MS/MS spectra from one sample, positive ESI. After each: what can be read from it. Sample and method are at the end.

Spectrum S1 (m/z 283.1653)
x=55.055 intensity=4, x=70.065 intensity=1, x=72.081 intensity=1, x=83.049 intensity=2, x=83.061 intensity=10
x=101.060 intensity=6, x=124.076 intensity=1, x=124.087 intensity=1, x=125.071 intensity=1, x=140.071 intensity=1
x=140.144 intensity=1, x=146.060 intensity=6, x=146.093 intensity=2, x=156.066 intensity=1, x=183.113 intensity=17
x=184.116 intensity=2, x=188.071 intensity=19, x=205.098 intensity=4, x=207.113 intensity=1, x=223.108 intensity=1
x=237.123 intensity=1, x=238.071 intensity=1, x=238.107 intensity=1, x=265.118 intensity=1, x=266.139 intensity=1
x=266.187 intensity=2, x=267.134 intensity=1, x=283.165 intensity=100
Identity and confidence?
Likely formula C14H22N2O4 ([M+H]+, ion C14H23N2O4+). A better scan would help confirm this. RT = 0.8 min

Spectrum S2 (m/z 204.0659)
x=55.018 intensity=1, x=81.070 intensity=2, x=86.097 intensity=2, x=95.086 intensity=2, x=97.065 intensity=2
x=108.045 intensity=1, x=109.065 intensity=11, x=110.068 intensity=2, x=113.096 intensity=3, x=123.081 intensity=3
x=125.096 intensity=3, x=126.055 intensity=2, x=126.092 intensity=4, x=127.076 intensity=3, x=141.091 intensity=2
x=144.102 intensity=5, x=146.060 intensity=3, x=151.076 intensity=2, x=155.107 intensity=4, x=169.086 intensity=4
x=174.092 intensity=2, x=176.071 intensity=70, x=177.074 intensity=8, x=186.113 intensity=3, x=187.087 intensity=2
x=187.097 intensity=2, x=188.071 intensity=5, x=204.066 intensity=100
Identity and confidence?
Neutral losses: CO to 176.071. Ion formula probably C11H10NO3+. Another ion of the same compound would help confirm this. RT = 0.8 min

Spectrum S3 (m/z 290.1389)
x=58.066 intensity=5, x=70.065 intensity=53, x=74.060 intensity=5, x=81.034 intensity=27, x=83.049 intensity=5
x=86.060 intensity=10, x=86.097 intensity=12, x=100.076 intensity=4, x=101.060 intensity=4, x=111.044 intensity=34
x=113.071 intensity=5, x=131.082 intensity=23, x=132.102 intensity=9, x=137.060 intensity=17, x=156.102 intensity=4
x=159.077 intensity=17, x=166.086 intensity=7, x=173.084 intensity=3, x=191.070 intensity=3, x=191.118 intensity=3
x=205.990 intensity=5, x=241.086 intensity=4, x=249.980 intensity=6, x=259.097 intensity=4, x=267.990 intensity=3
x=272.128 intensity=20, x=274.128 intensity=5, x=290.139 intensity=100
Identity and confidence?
Neutral losses: H2O to 272.128. Ion formula probably C16H20NO4+. A better scan would help confirm this. RT = 0.8 min

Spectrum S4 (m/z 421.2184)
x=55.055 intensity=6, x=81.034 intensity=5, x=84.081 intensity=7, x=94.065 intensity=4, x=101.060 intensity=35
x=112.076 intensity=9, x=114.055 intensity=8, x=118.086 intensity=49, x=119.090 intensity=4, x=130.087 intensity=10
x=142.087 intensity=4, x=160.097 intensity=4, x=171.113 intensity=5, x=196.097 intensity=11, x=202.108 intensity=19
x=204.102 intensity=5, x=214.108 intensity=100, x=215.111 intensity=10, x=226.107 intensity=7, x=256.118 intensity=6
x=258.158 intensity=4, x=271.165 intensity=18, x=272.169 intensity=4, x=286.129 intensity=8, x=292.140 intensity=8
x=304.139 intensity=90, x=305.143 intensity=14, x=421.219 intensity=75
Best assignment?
Candidate ion formulas, none certain: C18H33N2O9+ 0.70. Under C18H33N2O9+: main product ions: 304.139 C13H22NO7+, 214.108 C10H16NO4+, 118.086 C5H12NO2+. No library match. RT = 0.8 min

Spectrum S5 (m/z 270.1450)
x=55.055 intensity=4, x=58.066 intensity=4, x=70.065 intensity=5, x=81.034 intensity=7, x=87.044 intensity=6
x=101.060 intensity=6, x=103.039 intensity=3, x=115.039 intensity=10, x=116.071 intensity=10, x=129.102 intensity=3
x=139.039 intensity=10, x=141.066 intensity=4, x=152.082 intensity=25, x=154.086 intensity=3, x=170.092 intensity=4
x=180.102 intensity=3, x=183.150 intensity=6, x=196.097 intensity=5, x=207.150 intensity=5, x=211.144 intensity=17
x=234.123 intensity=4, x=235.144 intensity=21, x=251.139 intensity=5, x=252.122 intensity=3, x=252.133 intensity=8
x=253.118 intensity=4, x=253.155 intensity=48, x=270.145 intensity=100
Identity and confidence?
Ion formula probably C12H20N3O4+. RT = 0.9 min

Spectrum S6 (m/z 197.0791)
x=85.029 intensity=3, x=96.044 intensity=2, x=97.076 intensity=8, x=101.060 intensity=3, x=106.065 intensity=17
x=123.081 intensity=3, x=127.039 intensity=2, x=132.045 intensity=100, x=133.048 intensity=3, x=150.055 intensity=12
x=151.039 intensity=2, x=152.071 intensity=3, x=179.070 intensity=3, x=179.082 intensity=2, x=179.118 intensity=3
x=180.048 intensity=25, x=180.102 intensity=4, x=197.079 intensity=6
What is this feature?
Ion formula probably C8H14NaO4+. A better scan would help confirm this. Some main peaks are unassigned, so the spectrum may be mixed. RT = 0.9 min

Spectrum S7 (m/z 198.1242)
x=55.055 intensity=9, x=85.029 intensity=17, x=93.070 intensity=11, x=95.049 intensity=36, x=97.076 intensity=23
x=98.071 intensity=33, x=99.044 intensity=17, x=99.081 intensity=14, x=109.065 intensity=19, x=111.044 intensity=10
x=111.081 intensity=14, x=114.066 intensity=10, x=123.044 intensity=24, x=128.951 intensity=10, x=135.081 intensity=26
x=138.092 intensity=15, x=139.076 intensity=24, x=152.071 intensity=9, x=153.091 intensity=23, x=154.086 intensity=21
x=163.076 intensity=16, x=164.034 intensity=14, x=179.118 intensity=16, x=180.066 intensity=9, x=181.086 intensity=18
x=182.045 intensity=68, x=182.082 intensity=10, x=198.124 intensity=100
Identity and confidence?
Low-mass fragments fit 154.086 C8H12NO2+, 123.044 C7H7O2+, 98.071 C4H8N3+, 97.076 C5H9N2+, 95.049 C6H7O+. No confident formula. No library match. RT = 0.8 min

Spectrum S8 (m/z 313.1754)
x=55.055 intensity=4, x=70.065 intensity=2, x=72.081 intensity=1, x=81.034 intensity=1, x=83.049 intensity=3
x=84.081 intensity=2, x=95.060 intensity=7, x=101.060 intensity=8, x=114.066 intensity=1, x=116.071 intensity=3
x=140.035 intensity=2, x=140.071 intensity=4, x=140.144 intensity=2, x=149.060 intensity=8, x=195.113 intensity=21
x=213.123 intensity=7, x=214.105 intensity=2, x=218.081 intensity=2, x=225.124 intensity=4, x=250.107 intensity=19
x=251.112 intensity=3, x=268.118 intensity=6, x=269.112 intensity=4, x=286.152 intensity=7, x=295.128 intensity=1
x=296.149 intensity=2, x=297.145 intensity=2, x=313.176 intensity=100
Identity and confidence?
Neutral losses: C2H7N to 268.118. Ion formula probably C15H25N2O5+. A better scan would help confirm this. RT = 0.8 min

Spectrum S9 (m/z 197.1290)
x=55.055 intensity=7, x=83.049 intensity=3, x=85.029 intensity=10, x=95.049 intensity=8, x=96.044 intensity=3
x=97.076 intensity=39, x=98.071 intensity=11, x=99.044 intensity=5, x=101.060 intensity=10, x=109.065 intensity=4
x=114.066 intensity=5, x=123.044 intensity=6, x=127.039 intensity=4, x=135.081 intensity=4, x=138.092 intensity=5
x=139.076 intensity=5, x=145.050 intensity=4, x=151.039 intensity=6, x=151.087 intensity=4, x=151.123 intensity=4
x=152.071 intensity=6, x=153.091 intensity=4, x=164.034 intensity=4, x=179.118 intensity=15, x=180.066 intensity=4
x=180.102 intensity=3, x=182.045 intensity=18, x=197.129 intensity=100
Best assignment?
Neutral losses: H2O to 179.118, C2H7N to 152.071, CH2O2 to 151.123, C2H6O to 151.087. Low-mass fragments fit 101.060 C5H9O2+, 97.076 C5H9N2+, 95.049 C6H7O+, 85.029 C4H5O2+, 55.055 C4H7+. No confident formula. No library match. RT = 0.8 min

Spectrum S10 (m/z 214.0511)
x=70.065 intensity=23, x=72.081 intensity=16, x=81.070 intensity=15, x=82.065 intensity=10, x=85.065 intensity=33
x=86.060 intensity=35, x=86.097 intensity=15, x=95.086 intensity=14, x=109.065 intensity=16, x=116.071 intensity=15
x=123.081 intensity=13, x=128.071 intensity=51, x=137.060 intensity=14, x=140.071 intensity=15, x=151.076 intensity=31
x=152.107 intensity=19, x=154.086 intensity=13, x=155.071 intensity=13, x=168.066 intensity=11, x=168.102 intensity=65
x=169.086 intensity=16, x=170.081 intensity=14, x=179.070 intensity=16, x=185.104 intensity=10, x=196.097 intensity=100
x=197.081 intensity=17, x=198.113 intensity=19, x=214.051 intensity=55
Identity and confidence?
Ion formula C7H13NNaO3S+; adduct and structure open. Another ion of the same compound would help confirm this. RT = 0.9 min

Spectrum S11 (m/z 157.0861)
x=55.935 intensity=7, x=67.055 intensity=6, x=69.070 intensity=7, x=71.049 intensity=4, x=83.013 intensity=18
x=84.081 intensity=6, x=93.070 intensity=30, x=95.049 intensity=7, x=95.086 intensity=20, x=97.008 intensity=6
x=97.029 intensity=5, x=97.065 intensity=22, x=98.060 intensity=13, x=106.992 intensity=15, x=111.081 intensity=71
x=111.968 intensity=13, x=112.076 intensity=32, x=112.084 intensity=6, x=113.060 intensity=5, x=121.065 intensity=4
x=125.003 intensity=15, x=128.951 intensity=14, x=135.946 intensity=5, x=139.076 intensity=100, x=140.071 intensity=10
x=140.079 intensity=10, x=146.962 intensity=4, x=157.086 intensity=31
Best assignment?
Neutral losses: H2O to 139.076, CH2O2 to 111.081, C2H4O2 to 97.065, CH2O2 + H2O to 93.070. Likely formula C8H12O3 ([M+H]+, ion C8H13O3+). RT = 0.8 min.
Ranked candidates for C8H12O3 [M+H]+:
0.15 5-(3-oxobutyl)oxolan-2-one, CC(=O)CCC1CCC(=O)O1
0.06 6-(2-oxopropyl)oxan-2-one, CC(=O)CC1CCCC(=O)O1
0.79 none of these

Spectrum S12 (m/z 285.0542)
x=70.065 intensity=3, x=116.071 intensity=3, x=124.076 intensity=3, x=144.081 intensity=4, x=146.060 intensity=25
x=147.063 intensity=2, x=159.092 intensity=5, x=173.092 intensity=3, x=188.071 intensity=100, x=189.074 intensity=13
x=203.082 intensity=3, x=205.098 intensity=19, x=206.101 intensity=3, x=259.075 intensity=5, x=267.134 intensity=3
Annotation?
Neutral losses: SO3 to 205.098. Peaks explained: 205.098 C11H13N2O2+, 188.071 C11H10NO2+, 159.092 C10H11N2+, 146.060 C9H8NO+. Likely 3-(1H-indol-3-yl)-2-(sulfoamino)propanoic acid, O=C(O)C(Cc1c[nH]c2ccccc12)NS(=O)(=O)O (C11H12N2O5S, [M+H]+). RT = 0.8 min.
Ranked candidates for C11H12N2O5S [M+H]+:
0.70 3-(1H-indol-3-yl)-2-(sulfoamino)propanoic acid, O=C(O)C(Cc1c[nH]c2ccccc12)NS(=O)(=O)O
0.30 none of these

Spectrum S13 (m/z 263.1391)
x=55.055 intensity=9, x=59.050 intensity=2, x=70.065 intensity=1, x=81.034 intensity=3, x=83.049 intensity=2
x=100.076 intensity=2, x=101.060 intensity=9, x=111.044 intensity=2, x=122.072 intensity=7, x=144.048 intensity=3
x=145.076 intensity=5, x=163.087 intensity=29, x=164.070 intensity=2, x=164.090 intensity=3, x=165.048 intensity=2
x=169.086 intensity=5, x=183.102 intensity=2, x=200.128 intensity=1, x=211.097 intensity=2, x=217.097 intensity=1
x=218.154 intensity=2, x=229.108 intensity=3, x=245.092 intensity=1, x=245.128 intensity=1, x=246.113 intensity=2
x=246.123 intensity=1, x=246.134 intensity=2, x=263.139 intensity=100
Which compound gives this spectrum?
Ion formula probably C14H19N2O3+. A better scan would help confirm this. RT = 0.8 min

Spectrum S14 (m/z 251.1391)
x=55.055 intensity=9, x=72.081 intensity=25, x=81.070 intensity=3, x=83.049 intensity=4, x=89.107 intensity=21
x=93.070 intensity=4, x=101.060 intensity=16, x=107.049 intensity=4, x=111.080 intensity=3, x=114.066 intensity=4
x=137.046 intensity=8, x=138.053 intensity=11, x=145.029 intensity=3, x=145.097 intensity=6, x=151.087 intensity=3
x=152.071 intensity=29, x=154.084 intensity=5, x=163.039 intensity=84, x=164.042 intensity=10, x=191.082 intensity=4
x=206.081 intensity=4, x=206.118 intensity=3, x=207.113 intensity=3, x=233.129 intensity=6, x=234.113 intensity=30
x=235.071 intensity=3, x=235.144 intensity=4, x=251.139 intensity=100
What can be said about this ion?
Neutral losses: NH3 to 234.113. Likely Caffeoyl putrescin, NCCCCNC(=O)C=Cc1ccc(O)c(O)c1 (C13H18N2O3, [M+H]+). RT = 0.8 min.
Ranked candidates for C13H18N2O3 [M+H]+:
0.75 Caffeoyl putrescin, NCCCCNC(=O)C=Cc1ccc(O)c(O)c1
0.05 4,4-diamino-1-(3,4-dihydroxyphenyl)hept-1-en-3-one, CCCC(N)(N)C(=O)C=Cc1ccc(O)c(O)c1
0.20 none of these

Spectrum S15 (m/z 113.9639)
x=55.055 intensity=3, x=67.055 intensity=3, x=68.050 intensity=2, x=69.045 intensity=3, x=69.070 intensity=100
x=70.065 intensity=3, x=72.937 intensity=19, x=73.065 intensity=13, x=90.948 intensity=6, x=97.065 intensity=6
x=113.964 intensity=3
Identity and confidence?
Likely iron adduct ion: FeC2H4NO+. A better scan would help confirm this. RT = 0.9 min

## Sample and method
Sample origin: Homo sapiens
Acquired on: Q Exactive
Study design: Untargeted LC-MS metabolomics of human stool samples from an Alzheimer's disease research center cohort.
Material: stool
Dataset: U19 Stanford ADRC Samples
MassIVE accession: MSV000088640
